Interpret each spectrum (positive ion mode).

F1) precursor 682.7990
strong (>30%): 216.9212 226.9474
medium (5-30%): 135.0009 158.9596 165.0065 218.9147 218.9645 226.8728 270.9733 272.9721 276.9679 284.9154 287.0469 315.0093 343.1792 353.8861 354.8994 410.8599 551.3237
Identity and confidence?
Reads as inorganic or metal-containing ion. Observed at 10.3 min.

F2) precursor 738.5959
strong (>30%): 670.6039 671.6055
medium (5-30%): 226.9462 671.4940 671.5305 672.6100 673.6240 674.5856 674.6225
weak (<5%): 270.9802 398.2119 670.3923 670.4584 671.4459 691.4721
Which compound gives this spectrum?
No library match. Formula candidates: C40H85NO8P+ 0.22. Observed at 11.5 min.

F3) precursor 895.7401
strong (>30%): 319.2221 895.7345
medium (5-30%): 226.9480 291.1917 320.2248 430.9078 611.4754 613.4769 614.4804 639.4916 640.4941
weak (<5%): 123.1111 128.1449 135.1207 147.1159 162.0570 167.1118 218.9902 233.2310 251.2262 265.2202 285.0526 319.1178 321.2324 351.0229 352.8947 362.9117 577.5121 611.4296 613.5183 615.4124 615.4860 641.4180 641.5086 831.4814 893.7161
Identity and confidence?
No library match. No formula scored well. By mass alone: 128.1449 C8H18N+. Observed at 11.9 min.

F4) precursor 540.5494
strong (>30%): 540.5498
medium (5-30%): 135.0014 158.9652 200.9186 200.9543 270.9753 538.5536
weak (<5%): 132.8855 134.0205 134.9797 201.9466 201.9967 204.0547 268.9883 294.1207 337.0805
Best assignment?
Reads as inorganic or metal-containing ion. Observed at 12.0 min.

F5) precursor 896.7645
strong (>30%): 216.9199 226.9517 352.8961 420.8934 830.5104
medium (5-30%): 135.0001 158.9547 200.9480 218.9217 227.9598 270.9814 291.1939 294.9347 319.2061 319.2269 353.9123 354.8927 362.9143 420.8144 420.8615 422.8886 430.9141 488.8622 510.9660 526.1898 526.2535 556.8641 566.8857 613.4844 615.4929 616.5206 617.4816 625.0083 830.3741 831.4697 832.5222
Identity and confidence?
Ion formula probably C57H102NO6+. Much of the strong signal is not assigned to this ion. Observed at 12.1 min.

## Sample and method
Source given for the study: animalia
Instrument: maXis
Preparation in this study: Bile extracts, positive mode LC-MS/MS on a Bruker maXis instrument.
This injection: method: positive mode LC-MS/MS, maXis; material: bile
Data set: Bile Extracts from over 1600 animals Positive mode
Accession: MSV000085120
